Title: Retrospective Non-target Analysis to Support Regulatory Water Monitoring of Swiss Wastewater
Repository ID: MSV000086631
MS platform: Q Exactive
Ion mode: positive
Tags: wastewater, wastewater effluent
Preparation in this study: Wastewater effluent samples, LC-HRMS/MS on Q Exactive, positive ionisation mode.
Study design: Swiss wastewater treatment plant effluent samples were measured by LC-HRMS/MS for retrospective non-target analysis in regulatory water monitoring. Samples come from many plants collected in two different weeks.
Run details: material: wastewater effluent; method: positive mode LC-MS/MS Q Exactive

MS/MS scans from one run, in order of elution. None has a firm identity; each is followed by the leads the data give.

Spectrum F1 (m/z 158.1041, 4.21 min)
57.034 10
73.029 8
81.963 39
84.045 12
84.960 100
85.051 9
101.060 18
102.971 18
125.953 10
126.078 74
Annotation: Likely formula C5H11N5O ([M+H]+, ion C5H12N5O+). Much of the strong signal is not assigned to this ion.

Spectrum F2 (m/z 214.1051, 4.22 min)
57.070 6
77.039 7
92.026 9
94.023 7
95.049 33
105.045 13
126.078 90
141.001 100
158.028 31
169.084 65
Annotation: Precursor loses CH3NO to 169.084. Fragments with one fitting formula: 105.045 C6H5N2+, 57.070 C4H9+.

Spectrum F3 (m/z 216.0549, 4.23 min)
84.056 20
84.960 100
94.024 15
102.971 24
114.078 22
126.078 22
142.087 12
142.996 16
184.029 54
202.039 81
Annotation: Precursor loses CH4O to 184.029. Fragments with one fitting formula: 142.087 C7H12NO2+, 84.056 C3H6N3+.

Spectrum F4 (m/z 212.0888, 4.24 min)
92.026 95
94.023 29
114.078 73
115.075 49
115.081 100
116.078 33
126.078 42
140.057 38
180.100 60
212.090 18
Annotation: Not annotated.

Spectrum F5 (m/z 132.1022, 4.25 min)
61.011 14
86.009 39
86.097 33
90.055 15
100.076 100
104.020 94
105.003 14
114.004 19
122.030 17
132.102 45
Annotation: Likely formula C6H13NO2 ([M+H]+, ion C6H14NO2+).

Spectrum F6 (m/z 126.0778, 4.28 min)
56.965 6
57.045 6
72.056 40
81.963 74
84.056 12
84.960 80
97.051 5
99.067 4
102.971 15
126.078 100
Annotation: Tentative composition C4H8N5+. Much of the strong signal is not assigned to this ion.

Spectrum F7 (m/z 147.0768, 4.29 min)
58.029 1
60.056 17
72.045 53 C3H6NO+ (loss of C2H5NO2)
84.961 2
86.035 2
89.071 2
105.020 2
129.066 4 C5H9N2O2+ (loss of H2O)
133.016 2
147.077 100 precursor
Annotation: Likely formula C5H10N2O3 ([M+H]+, ion C5H11N2O3+). (p = 0.82).
Structure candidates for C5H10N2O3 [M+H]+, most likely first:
- 4,5-Dihydroxy-1,3-dimethylimidazolidin-2-one, CN1C(=O)N(C)C(O)C1O (0.41)
- other (0.59)

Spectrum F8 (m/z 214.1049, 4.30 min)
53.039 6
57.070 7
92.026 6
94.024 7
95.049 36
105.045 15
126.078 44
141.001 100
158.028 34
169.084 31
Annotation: Precursor loses CH3NO to 169.084. Fragments with one fitting formula: 105.045 C6H5N2+, 57.070 C4H9+.

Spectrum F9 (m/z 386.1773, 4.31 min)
70.029 13 C3H4NO+
85.040 28 C3H5N2O+
87.044 17 C4H7O2+
88.040 13 C3H6NO2+
103.039 40 C4H7O3+
113.035 100 C4H5N2O2+
121.050 13 C4H9O4+
127.051 38 C5H7N2O2+
143.045 17 C5H7N2O3+
231.098 20
Annotation: Tentative composition C13H28N3O10+. (p = 0.55)

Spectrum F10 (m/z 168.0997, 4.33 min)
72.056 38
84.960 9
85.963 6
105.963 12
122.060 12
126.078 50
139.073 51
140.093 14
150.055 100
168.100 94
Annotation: Tentative composition C5H10N7+. The call may need more than this one scan. (p = 0.82)

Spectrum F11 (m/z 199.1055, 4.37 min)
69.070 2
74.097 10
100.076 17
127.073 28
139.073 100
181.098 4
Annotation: Tentative composition C5H11N8O+. (p = 0.64).
Structure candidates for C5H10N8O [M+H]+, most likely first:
- NC(=O)NCNc1nc(N)nc(N)n1 (in silico) (0.16)
- other (0.84)

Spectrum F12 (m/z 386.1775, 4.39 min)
70.029 17 C3H4NO+
85.040 28 C3H5N2O+
87.044 17 C4H7O2+
88.040 12 C3H6NO2+
103.039 41 C4H7O3+
113.035 100 C4H5N2O2+
121.050 12 C4H9O4+
127.051 35 C5H7N2O2+
143.046 17 C5H7N2O3+
231.098 24
Annotation: Tentative composition C13H28N3O10+. (p = 0.55)

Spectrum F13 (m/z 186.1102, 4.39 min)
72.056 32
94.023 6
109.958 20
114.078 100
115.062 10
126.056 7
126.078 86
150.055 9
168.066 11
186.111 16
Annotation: Unknown.

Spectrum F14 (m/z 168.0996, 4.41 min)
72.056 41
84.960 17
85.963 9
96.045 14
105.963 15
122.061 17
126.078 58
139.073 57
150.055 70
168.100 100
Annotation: Tentative composition C5H10N7+. The call may need more than this one scan.

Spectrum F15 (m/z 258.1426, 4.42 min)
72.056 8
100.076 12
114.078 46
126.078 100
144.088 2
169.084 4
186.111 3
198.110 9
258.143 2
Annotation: Tentative composition C7H16N9O2+. (p = 0.54)

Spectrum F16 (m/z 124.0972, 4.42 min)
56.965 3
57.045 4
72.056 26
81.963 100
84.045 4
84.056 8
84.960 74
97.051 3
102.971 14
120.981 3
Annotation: No confident match or formula.

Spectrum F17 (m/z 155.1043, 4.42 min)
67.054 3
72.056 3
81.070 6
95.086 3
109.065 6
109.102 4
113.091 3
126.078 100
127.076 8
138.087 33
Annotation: Fragments with one fitting formula: 109.065 C7H9O+, 81.070 C6H9+.

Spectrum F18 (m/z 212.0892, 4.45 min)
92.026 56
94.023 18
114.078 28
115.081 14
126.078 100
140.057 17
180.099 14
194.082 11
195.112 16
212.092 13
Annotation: Unknown.

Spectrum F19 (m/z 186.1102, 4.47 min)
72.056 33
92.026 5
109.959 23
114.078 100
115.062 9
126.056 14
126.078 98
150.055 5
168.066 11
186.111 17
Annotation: Fragments with one fitting formula: 126.056 C6H8NO2+.

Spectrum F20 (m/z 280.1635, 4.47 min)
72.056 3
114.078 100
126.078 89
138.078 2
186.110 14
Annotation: Tentative composition C16H23O4+. What was isolated is the M+1 isotope of that ion.

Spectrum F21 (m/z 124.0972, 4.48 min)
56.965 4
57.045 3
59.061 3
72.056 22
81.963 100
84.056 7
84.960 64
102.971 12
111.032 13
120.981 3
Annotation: No confident match or formula.

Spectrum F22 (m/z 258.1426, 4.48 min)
72.056 7
100.076 15
114.078 37
126.078 100
138.078 22 C5H8N5+
169.084 4
186.110 5
198.110 20
200.140 3
258.146 14 precursor
Annotation: Tentative composition C7H16N9O2+. (p = 0.54)

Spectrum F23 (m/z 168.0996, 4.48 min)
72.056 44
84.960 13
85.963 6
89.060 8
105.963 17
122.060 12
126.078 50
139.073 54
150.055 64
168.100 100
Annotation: Tentative composition C5H10N7+. The call may need more than this one scan. (p = 0.82)

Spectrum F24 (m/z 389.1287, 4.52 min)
129.053 29 C4H10NaO3+
184.059 5 C6H11NNaO4+
229.081 2
241.080 23 C8H14N2NaO5+
259.091 100 C8H16N2NaO6+
314.097 7 C10H17N3NaO7+ (loss of C2H5NO2)
389.129 9 precursor
Annotation: Tentatively CCOC(=O)NNC(=O)OCCOCCOC(=O)NNC(=O)OCC (C12H22N4O9, [M+Na]+). Class: Carboxylic acids and derivatives. (p = 0.57).
Structure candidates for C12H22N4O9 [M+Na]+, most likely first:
- CCOC(=O)NNC(=O)OCCOCCOC(=O)NNC(=O)OCC (0.57)
- other (0.43)

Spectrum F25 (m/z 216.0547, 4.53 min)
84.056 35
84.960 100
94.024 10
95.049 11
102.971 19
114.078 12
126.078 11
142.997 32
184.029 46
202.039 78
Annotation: Precursor loses CH4O to 184.029. Fragments with one fitting formula: 95.049 C6H7O+, 84.056 C3H6N3+.

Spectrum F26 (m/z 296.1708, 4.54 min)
59.049 30 C3H7O+
132.102 44 C6H14NO2+
157.072 29
162.112 26 C7H16NO3+
169.084 22
190.108 38 C8H16NO4+
234.134 100 C10H20NO5+ (loss of C2H6O2)
250.165 24 C11H24NO5+ (loss of CH2O2)
253.116 31
296.172 35 precursor
Annotation: Likely formula C12H25NO7 ([M+H]+, ion C12H26NO7+). Class: Carboxylic acids and derivatives. A better scan would help confirm this. (p = 0.89).
Structure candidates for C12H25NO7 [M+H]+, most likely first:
- O=C(O)COCCN(CCOCCO)CCOCCO (in silico) (0.14)
- other (0.86)

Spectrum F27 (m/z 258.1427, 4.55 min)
84.056 4 C3H6N3+
114.078 9
126.078 86
138.078 100 C5H8N5+
186.110 16
198.110 66
258.143 2 precursor
Annotation: Tentative composition C7H16N9O2+. (p = 0.54)

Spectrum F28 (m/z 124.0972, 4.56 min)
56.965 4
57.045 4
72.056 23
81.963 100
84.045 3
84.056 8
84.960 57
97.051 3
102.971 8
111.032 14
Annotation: Unassigned.

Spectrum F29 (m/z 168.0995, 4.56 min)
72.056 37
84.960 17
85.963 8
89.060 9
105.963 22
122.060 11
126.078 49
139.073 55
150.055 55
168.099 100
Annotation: Tentative composition C5H10N7+. The call may need more than this one scan. (p = 0.82)

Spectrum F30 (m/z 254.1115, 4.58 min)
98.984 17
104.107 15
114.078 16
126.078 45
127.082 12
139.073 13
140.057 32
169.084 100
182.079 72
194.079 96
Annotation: Fragments with one fitting formula: 104.107 C5H14NO+.

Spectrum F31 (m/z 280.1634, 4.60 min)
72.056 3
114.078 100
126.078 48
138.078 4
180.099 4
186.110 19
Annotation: Tentative composition C16H23O4+. What was isolated is the M+1 isotope of that ion.

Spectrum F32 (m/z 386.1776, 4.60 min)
70.029 19 C3H4NO+
85.040 29 C3H5N2O+
87.044 21 C4H7O2+
97.040 13 C4H5N2O+
103.039 35 C4H7O3+
111.056 13 C5H7N2O+
113.035 100 C4H5N2O2+
127.051 46 C5H7N2O2+
143.046 13 C5H7N2O3+
231.098 29
Annotation: Tentative composition C13H28N3O10+. (p = 0.55)

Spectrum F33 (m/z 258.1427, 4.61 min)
84.056 4
114.078 9
126.078 87
138.078 100 C5H8N5+
186.110 16
198.110 68
258.143 2 precursor
Annotation: Tentative composition C7H16N9O2+. (p = 0.54)

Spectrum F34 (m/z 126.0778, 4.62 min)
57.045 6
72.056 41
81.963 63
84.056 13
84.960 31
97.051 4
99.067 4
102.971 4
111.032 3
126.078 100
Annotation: Tentative composition C4H8N5+.
